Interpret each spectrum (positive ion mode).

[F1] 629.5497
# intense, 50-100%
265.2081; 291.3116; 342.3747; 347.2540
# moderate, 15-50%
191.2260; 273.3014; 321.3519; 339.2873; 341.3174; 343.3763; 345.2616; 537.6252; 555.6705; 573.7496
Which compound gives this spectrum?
The ion is C41H73O4+. A better scan would help confirm this. Eluted at 47.5 min.

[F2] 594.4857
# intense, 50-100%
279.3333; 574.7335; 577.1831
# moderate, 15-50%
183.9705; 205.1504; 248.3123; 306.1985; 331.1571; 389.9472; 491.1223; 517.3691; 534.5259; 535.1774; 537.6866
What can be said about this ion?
The ion is C32H69NO6P+. A better scan would help confirm this. Eluted at 47.6 min.

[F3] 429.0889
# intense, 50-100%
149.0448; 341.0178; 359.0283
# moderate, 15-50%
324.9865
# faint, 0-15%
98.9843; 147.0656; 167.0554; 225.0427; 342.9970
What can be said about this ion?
Reads as siloxane background ion. Confidence 0.95. Eluted at 47.6 min.

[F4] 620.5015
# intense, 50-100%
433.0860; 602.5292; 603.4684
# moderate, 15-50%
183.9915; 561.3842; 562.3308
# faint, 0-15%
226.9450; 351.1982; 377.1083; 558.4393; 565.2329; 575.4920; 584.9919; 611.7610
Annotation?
The ion is C34H71NO6P+. A better scan would help confirm this. Eluted at 47.6 min.

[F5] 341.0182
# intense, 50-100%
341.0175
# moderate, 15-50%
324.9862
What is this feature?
Ranked ion formulas (unconfirmed): C14H14ClN2O2S2+ 0.29. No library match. Eluted at 47.6 min.

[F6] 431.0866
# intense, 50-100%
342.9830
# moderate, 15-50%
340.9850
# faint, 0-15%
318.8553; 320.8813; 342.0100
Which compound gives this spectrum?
Reads as inorganic or metal-containing ion. A better scan would help confirm this. Confidence 0.75. Eluted at 47.7 min.

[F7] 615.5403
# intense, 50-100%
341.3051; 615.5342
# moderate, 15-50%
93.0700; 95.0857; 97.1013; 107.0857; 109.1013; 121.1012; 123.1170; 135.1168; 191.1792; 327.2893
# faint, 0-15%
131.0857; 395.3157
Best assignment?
By mass alone: 135.1168 C10H15+, 131.0857 C10H11+, 123.1170 C9H15+, 121.1012 C9H13+, 109.1013 C8H13+, 107.0857 C8H11+, 97.1013 C7H13+, 95.0857 C7H11+, 93.0700 C7H9+. No formula scored well. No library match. Eluted at 47.7 min.

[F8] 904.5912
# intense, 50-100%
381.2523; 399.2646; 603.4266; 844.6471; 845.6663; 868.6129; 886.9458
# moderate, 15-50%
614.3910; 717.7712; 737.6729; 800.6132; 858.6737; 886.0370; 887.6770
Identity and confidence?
Ion formula probably C47H87NO13P+. Eluted at 47.9 min.

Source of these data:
Organism or sample type: Homo sapiens
MS platform: LTQ Orbitrap Velos
Sample metadata: time: 12 h; strain: Calu-3; material: cultured lung cells, lipid extract; extract: MPLEx chloroform/methanol, organic phase (lipids); treatment: pandemic H1N1 influenza virus (Cal04); method: lipidomics LC-MS/MS, positive mode, C18 column, LTQ Orbitrap Velos
Data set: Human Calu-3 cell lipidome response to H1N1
